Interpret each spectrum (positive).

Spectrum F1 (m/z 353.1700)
strong (>30%): 353.168 [precursor] 160.075 [C10H10NO+]
medium (5-30%): 148.074 [C9H10NO+] 322.125 [C16H20NO6+ (CH5N lost)] 310.128 [C15H20NO6+ (C2H5N lost)] 191.115 [C11H15N2O+] 203.023
weak (<5%): 161.075 127.078 211.035 [C8H7N2O5+] 351.068 259.094 [C15H15O4+ (C2H10N2O2 lost)] 301.080 335.035 127.032 143.068 [C7H11O3+] 202.818 252.090 177.105 298.120 132.080 [C9H10N+] 330.920 266.947 133.067 179.021 247.926 318.085 131.073
Call: [M+H]+ of C17H24N2O6; a weak lead is CNCCc1c[nH]c2ccc(OC3OC(CO)C(O)C(O)C3O)cc12 or something close to it. Confidence 0.58. RT = 0.6 min.
Structure candidates for C17H24N2O6 [M+H]+, most likely first: CNCCc1c[nH]c2ccc(OC3OC(CO)C(O)C(O)C3O)cc12 (0.58); CNCCc1c[nH]c2cc(OC3OC(CO)C(O)C(O)C3O)ccc12 (in silico) (0.03); not listed (0.39)

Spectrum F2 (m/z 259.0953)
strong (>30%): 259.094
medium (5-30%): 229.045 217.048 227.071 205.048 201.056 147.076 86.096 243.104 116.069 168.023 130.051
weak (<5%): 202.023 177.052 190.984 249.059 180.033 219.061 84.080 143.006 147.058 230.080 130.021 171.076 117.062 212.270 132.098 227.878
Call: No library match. Formula: undetermined. Neutral losses: CH4O to 227.071, C3H6 to 217.048. Fragments with one fitting formula: 116.069 C5H10NO2+, 86.096 C5H12N+, 84.080 C5H10N+. Commonly read as 86.096 (leucine or isoleucine immonium), 84.080 (lysine or pipecolate immonium), though other structures fit. RT = 0.5 min

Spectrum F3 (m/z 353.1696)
strong (>30%): 353.169 [precursor] 160.074 [C10H10NO+]
medium (5-30%): 322.127 [C16H20NO6+ (CH5N lost)] 310.128 [C15H20NO6+ (C2H5N lost)] 148.074 [C9H10NO+] 191.116 [C11H15N2O+] 161.076
weak (<5%): 311.132 323.129 351.058 322.089 323.064 263.040 203.022
Call: [M+H]+ of C17H24N2O6; a weak lead is CNCCc1c[nH]c2ccc(OC3OC(CO)C(O)C(O)C3O)cc12 or something close to it. Confidence 0.63. RT = 0.6 min.
Structure candidates for C17H24N2O6 [M+H]+, most likely first: CNCCc1c[nH]c2ccc(OC3OC(CO)C(O)C(O)C3O)cc12 (0.63); CNCCc1c[nH]c2cc(OC3OC(CO)C(O)C(O)C3O)ccc12 (in silico) (0.03); not listed (0.34)

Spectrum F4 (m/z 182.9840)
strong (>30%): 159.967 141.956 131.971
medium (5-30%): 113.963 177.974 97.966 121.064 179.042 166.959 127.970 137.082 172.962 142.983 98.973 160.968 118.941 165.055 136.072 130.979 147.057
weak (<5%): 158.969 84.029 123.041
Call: Reads as inorganic or metal-containing ion. Confidence 0.80. RT = 0.5 min

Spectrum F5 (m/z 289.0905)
strong (>30%): 127.038 [C6H7O3+] 289.086
medium (5-30%): 145.053 169.048 [C8H9O4+] 151.042 168.095 99.045 [C5H7O2+] 266.009 193.047 [C10H9O4+ (C2H8O4 lost)] 175.112 188.995 121.024 151.019 220.986 253.067 [C12H13O6+ (2 H2O lost)] 193.004 264.930 127.103 169.100 226.120 133.044 162.966 177.020 213.027 230.982 231.995 251.002 277.993
Call: Ion formula probably C12H17O8+. Confidence 0.61. RT = 0.5 min

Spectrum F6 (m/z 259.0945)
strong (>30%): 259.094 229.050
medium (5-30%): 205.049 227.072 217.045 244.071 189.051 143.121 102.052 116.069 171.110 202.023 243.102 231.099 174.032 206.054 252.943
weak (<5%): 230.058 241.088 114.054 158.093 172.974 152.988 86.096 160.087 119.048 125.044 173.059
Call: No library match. Formula: undetermined. Neutral losses: CO to 231.099. Fragments with one fitting formula: 116.069 C5H10NO2+, 86.096 C5H12N+. RT = 0.5 min

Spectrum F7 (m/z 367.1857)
strong (>30%): 367.185 [precursor]
medium (5-30%): 160.075 [C10H10NO+] 322.128 [C16H20NO6+ (C2H7N lost)]
weak (<5%): 161.077 365.111 134.061 142.063 [C10H8N+] 323.129 234.992 192.961 252.995 328.838 334.198 132.080 269.051
Call: Likely formula C18H26N2O6 ([M+H]+, ion C18H27N2O6+). A better scan would help confirm this. Confidence 0.90. RT = 0.6 min.
Structure candidates for C18H26N2O6 [M+H]+, most likely first: CN(C)CCc1c[nH]c2ccc(OC3OC(CO)C(O)C(O)C3O)cc12 (0.40); CN(C)CCc1c[nH]c2cc(OC3OC(CO)C(O)C(O)C3O)ccc12 (0.15); CN(C)CCc1c[nH]c2cccc(OC3(CO)OC(CO)C(O)C3O)c12 (0.04); not listed (0.41)

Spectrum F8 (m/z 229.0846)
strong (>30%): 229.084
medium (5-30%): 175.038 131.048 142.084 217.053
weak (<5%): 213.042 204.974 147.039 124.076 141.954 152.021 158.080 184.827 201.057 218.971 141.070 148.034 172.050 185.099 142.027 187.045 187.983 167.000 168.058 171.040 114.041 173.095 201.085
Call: Ion formula probably C14H13O3+. RT = 0.5 min

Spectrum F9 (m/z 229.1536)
strong (>30%): 229.155 [precursor]
medium (5-30%): 142.086 [C7H12NO2+ (C4H9NO lost)]
weak (<5%): 187.038 214.061 175.039 124.075 [C7H10NO+] 183.081 114.053 [C5H8NO2+] 159.042 155.082 [C7H11N2O2+ (C4H10O lost)] 169.828 213.051 199.043 211.076 112.051 185.057 210.116 205.005 205.049 208.040 115.055 126.093 165.053 171.045 176.049 200.047 160.042 170.060
Call: Ion formula probably C11H21N2O3+. A better scan would help confirm this. Confidence 0.84. RT = 0.4 min

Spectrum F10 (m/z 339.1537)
strong (>30%): 160.075 [C10H10NO+] 339.155 [precursor]
medium (5-30%): 322.127 [C16H20NO6+ (NH3 lost)] 177.099 337.106 161.079 148.074 [C9H10NO+]
weak (<5%): 293.068 323.141 307.099 160.050 160.112
Call: Likely formula C16H22N2O6 ([M+H]+, ion C16H23N2O6+). A better scan would help confirm this. Confidence 0.93. RT = 0.5 min.
Structure candidates for C16H22N2O6 [M+H]+, most likely first: NCCc1c[nH]c2ccc(OC3OC(CO)C(O)C(O)C3O)cc12 (in silico) (0.08); NCCc1cn(C2CC(O)C(O)C(O)(CO)O2)c2ccc(O)cc12 (0.03); not listed (0.89)

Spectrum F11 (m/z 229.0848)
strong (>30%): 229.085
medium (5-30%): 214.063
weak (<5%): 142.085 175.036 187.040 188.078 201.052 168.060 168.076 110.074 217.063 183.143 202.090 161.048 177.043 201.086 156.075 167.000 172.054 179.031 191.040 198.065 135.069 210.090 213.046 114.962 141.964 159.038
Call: Ion formula probably C14H13O3+. RT = 0.5 min

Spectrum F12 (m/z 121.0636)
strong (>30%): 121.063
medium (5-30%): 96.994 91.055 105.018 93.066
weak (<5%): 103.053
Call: The ion is C8H9O+. RT = 0.6 min

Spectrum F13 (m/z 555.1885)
strong (>30%): 289.088
medium (5-30%): 203.051 [C6H12NaO6+] 290.091
weak (<5%): 286.083 185.040 [C6H10NaO5+] 127.037
Call: Ion formula probably C20H36NaO16+. Confidence 0.78. RT = 0.6 min

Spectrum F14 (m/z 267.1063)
strong (>30%): 145.048 [C6H9O4+] 85.027 [C4H5O2+] 127.037 [C6H7O3+] 163.057 150.053
medium (5-30%): 136.060 99.043 [C5H7O2+] 115.037 [C5H7O3+] 105.053 [C4H9O3+] 97.028 [C5H5O2+] 91.038 [C3H7O3+] 137.063 145.022 267.103 [precursor] 128.037 213.008 146.049 117.057 179.025 121.025 237.082
weak (<5%): 230.929 100.047 123.043 [C7H7O2+] 81.026 86.031 109.028 [C6H5O2+] 137.043 [C4H9O5+]
Call: Ion formula probably C10H19O8+. Confidence 0.57. RT = 0.6 min

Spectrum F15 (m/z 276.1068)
strong (>30%): 276.105 [precursor] 228.083 [C10H14NO5+ (CH4O2 lost)]
medium (5-30%): 212.090 [C10H14NO4+ (CH2O2 + H2O lost)] 169.074 258.097 [C11H16NO6+ (H2O lost)] 230.098 168.066 [C8H10NO3+] 229.084 178.051
weak (<5%): 251.003 140.069 [C7H10NO2+] 152.066 196.058 [C9H10NO4+ (C2H8O3 lost)] 205.253 184.069 181.063 190.967 186.076 [C8H12NO4+ (C3H6O3 lost)] 198.078 213.055 127.033 262.078 223.009 138.054 [C7H8NO2+] 88.040 [C3H6NO2+] 166.080 196.103 227.066
Call: Ion formula probably C11H18NO7+. Confidence 0.58. RT = 0.5 min

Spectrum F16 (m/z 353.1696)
strong (>30%): 353.169 [precursor] 160.074 [C10H10NO+]
medium (5-30%): 148.075 [C9H10NO+] 322.128 [C16H20NO6+ (CH5N lost)] 310.126 [C15H20NO6+ (C2H5N lost)] 191.117 [C11H15N2O+] 161.078
weak (<5%): 203.020 221.032 323.066 323.131 311.131 341.072 132.079 149.076
Call: [M+H]+ of C17H24N2O6; a weak lead is CNCCc1c[nH]c2ccc(OC3OC(CO)C(O)C(O)C3O)cc12 or something close to it. Confidence 0.63. RT = 0.6 min.
Structure candidates for C17H24N2O6 [M+H]+, most likely first: CNCCc1c[nH]c2ccc(OC3OC(CO)C(O)C(O)C3O)cc12 (0.63); CNCCc1c[nH]c2cc(OC3OC(CO)C(O)C(O)C3O)ccc12 (in silico) (0.03); not listed (0.34)

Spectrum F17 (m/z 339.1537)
strong (>30%): 160.074 [C10H10NO+] 337.105 339.149 [precursor]
medium (5-30%): 322.126 [C16H20NO6+ (NH3 lost)] 177.099 [C10H13N2O+] 159.066 [C7H11O4+] 202.922 163.157 202.083 [C12H12NO2+] 187.067 309.038 240.004 136.952 161.086 310.111 337.071 165.984 173.043 [C7H9O5+] 176.113 260.955 250.944 277.002 303.055 98.058 [C5H8NO+] 141.022 245.001 323.870
weak (<5%): 150.964
Call: Likely formula C16H22N2O6 ([M+H]+, ion C16H23N2O6+). A better scan would help confirm this. Confidence 0.93. RT = 0.5 min.
Structure candidates for C16H22N2O6 [M+H]+, most likely first: NCCc1c[nH]c2ccc(OC3OC(CO)C(O)C(O)C3O)cc12 (in silico) (0.08); NCCc1cn(C2CC(O)C(O)C(O)(CO)O2)c2ccc(O)cc12 (0.03); not listed (0.89)

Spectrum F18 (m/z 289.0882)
strong (>30%): 289.088 [precursor]
medium (5-30%): 203.051 [C6H12NaO6+ (C4H6O2 lost)] 127.036 [C4H8NaO3+]
weak (<5%): 185.039 263.071 [C8H16NaO8+ (C2H2 lost)] 81.030 [C3H6NaO+] 223.038 205.024 231.012 251.067 156.121 109.020 202.984 129.834 187.006
Call: Likely formula C10H18O8 ([M+Na]+, ion C10H18NaO8+). A better scan would help confirm this. Confidence 0.91. RT = 0.6 min.
Structure candidates for C10H18O8 [M+Na]+, most likely first: CC(C)(OC1OC(CO)C(O)C(O)C1O)C(=O)O (0.17); not listed (0.83)

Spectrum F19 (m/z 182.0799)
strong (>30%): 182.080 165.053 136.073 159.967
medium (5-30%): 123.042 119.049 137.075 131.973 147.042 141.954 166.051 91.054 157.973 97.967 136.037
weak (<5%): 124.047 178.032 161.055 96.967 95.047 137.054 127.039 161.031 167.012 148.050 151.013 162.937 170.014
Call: The ion is C9H12NO3+. A better scan would help confirm this. RT = 0.5 min

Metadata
Sample origin: Citrus sinensis
MS platform: maXis 4G
Preparation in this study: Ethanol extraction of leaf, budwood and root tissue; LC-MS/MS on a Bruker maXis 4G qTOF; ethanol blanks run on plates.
Run details: setting: orchard grove; disease rating: 5; strain: Valencia scion; material: Roots; genotype: rootstock Swingle; extract: ethanol
Dataset: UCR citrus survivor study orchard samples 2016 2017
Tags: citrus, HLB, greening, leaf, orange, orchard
